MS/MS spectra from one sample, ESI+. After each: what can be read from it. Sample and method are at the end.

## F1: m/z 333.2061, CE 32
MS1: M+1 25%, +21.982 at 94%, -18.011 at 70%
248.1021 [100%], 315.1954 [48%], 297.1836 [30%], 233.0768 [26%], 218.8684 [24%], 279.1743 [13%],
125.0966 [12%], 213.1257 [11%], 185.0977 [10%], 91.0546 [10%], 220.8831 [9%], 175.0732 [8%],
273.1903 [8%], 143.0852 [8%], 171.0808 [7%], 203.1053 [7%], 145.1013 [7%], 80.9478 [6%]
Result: Neutral losses: H2O to 315.1954, 3 H2O to 279.1743. By mass alone: 145.1013 C11H13+, 143.0852 C11H11+, 125.0966 C8H13O+, 91.0546 C7H7+. It comes off at 13.7 min.

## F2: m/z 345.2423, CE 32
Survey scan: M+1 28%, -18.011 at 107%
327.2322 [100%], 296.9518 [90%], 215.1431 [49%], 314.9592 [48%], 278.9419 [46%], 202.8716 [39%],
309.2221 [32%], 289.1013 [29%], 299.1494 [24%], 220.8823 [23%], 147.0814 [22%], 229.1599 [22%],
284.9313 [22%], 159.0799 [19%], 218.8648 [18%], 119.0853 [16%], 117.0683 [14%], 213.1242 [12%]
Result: Tentative composition C22H33O3+. It comes off at 13.7 min.

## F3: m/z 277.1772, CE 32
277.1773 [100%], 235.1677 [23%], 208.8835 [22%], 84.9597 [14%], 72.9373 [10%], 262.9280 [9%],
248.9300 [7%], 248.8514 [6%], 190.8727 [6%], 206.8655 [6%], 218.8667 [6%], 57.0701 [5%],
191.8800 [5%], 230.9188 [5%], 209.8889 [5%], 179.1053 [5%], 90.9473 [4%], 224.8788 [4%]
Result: Likely inorganic or metal-containing ion. The spectrum may be mixed. It comes off at 13.7 min.

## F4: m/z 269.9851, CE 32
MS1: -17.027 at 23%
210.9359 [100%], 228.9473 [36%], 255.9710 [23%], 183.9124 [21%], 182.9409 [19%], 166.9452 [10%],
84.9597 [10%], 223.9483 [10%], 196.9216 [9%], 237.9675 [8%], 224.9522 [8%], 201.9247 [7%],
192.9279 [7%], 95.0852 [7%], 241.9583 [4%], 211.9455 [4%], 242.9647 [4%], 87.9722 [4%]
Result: Likely inorganic or metal-containing ion. It comes off at 13.7 min.

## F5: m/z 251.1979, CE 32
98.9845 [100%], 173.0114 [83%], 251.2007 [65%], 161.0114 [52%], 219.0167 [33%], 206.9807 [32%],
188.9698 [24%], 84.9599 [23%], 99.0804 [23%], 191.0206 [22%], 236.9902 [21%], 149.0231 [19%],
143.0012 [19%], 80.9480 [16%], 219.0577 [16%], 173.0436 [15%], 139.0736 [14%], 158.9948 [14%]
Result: By mass alone: 99.0804 C6H11O+. The spectrum may be mixed. It comes off at 13.7 min.

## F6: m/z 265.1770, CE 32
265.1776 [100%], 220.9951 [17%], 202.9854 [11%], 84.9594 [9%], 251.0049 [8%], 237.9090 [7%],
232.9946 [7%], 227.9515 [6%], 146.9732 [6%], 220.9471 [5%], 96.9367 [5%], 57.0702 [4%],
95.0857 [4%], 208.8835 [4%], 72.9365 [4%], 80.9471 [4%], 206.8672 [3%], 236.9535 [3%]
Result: By mass alone: 95.0857 C7H11+, 57.0702 C4H9+. The spectrum may be mixed. It comes off at 13.7 min.

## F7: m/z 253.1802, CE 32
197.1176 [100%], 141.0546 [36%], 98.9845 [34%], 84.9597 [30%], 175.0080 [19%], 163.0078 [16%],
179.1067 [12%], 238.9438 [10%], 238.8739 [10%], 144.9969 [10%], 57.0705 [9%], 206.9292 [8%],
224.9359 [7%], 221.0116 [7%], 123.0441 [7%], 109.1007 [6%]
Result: Tentative composition C15H25O3+. The spectrum may be mixed. It comes off at 13.7 min.
Annotated peaks: 197.1176 = C11H17O3+ (loss of C4H8); 179.1067 = C11H15O2+ (loss of C4H10O); 141.0546 = C7H9O3+ (loss of C8H16); 123.0441 = C7H7O2+ (loss of C8H18O); 109.1007 = C8H13+ (loss of C7H12O3); 57.0705 = C4H9+ (loss of C11H16O3)

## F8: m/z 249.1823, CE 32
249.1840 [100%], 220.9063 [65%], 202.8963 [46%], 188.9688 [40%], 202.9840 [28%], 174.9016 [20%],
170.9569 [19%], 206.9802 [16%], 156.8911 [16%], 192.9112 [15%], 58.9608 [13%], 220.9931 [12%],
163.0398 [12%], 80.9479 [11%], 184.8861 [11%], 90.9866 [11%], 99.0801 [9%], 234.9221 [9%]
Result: Likely inorganic or metal-containing ion. The spectrum may be mixed. It comes off at 13.7 min.

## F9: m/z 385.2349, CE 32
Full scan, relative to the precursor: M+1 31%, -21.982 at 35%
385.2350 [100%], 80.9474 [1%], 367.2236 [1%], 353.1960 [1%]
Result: Composition C22H34NaO4+; not identified further. Another ion of the same compound would help confirm this. It comes off at 13.7 min.

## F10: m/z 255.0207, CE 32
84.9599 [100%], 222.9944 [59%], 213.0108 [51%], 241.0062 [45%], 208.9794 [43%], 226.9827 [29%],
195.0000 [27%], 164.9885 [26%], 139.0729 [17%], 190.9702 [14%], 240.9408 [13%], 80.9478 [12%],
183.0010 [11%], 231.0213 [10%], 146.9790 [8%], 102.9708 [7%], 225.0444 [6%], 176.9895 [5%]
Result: Likely calcium adduct ion: CaC6H15O6S+. It comes off at 13.7 min.

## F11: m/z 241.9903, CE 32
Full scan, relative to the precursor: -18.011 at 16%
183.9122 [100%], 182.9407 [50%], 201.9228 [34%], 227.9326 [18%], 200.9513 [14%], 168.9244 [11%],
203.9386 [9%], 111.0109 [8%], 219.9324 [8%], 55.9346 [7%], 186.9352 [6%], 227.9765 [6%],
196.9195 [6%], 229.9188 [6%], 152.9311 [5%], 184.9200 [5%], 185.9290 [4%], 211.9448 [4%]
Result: Likely inorganic or metal-containing ion. It comes off at 13.7 min.

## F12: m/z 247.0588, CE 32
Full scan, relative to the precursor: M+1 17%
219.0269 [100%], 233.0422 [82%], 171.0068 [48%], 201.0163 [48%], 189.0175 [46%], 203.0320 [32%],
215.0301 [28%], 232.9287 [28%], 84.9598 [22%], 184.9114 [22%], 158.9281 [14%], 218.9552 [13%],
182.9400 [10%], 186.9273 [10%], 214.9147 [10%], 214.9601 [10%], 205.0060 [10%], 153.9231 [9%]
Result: Neutral losses: C2H4 to 219.0269, C2H6O to 201.0163. It comes off at 13.7 min.

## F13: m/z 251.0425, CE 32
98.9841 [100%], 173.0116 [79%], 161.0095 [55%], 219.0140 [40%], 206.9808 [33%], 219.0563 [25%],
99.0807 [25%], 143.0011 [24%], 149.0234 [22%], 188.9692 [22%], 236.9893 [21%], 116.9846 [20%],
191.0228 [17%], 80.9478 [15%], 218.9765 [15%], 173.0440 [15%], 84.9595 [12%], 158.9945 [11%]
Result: Likely metal adduct ion. The spectrum may be mixed. It comes off at 13.7 min.

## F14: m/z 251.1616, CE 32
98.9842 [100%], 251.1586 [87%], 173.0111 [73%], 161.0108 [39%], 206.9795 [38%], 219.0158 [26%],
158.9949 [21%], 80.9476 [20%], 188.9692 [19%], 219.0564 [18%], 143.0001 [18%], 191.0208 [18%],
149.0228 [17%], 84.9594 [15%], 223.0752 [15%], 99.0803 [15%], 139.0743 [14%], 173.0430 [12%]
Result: By mass alone: 99.0803 C6H11O+. The spectrum may be mixed. It comes off at 13.7 min.

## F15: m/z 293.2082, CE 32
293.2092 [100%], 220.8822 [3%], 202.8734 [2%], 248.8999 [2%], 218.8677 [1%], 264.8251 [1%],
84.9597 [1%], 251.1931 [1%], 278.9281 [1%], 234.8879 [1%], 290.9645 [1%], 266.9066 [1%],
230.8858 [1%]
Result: Likely inorganic or metal-containing ion. The spectrum may be mixed. It comes off at 13.7 min.

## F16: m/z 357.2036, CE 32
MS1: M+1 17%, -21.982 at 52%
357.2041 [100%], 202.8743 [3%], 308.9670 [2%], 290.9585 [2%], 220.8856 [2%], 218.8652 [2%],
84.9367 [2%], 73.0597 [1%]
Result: Tentative composition C20H30NaO4+. A better scan would help confirm this. It comes off at 13.8 min.

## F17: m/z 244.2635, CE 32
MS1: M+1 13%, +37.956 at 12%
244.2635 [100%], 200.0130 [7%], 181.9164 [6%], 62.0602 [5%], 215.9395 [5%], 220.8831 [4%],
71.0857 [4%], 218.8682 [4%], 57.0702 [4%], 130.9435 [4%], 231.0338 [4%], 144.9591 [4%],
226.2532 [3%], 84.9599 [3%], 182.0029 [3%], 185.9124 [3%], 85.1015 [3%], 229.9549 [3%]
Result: C15H34NO+; most likely C15H33NO as [M+H]+. No structure assigned. It comes off at 13.8 min.

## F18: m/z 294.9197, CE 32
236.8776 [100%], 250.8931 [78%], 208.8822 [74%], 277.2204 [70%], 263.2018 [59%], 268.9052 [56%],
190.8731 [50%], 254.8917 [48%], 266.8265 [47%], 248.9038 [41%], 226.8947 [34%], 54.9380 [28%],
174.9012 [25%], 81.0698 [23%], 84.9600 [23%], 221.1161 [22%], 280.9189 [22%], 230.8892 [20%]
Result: Likely inorganic or metal-containing ion. A better scan would help confirm this. The spectrum may be mixed. It comes off at 13.8 min.

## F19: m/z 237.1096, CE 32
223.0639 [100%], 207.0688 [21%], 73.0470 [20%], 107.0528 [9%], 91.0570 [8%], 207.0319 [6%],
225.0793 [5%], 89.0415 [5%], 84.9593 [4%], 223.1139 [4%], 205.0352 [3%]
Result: Likely siloxane background ion. The spectrum may be mixed. It comes off at 13.8 min.

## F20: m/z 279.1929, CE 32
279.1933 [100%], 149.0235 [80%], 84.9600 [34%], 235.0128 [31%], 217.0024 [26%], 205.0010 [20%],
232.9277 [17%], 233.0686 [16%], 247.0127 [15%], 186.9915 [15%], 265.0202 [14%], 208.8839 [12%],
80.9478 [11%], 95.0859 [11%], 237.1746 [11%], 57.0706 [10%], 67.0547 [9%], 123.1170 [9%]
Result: By mass alone: 123.1170 C9H15+, 95.0859 C7H11+, 67.0547 C5H7+. The spectrum may be mixed. It comes off at 13.8 min.

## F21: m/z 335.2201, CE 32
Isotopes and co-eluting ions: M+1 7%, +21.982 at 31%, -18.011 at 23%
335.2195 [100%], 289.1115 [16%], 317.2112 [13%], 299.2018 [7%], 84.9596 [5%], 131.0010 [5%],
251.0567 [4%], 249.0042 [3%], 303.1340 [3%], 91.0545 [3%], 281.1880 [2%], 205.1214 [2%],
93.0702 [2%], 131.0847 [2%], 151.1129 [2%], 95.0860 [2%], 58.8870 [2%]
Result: Tentative composition C18H32NaO4+. A better scan would help confirm this. It comes off at 13.8 min.

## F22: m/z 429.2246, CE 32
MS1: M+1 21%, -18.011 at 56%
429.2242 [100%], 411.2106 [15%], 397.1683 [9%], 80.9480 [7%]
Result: Tentative composition C23H34NaO6+. Another ion of the same compound would help confirm this. It comes off at 13.8 min.

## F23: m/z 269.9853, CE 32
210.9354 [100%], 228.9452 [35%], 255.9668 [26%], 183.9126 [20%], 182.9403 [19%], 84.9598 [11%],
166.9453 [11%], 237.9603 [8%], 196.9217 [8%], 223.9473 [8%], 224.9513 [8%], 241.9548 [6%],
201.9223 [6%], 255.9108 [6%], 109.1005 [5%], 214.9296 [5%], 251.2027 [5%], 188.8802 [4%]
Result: Likely inorganic or metal-containing ion. It comes off at 13.8 min.

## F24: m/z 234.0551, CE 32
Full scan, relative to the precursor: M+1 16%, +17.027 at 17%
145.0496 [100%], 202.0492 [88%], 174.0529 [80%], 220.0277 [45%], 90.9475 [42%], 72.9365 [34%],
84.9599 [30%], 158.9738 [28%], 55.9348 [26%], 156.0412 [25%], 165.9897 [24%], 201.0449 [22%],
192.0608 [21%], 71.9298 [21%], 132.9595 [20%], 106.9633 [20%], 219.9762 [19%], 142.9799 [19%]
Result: By mass alone: 145.0496 C6H9O4+. It comes off at 13.8 min.

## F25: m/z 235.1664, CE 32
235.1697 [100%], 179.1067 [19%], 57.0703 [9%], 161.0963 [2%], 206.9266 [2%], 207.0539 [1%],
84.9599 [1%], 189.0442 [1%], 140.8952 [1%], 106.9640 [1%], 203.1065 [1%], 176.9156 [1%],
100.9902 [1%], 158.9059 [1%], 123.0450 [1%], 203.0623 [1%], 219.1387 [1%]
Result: C15H23O2+; most likely C15H22O2 as [M+H]+. No structure assigned. The spectrum may be mixed. It comes off at 13.8 min.
Annotated peaks: 235.1697 = precursor; 179.1067 = C11H15O2+ (loss of C4H8); 161.0963 = C11H13O+ (loss of C4H10O); 57.0703 = C4H9+ (loss of C11H14O2)

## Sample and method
Source: Homo sapiens
Instrument: Thermo Q Exactive HF-X Orbitrap
Birth outcome: Not-live birth
Clinical group: low semen quality
Material: seminal plasma
Run details: chromatography: Reversed phase; Acquity UPLC HSS T3 C18 (100 x 2.1mm, 1.8um); seminal quality: LSQ
Data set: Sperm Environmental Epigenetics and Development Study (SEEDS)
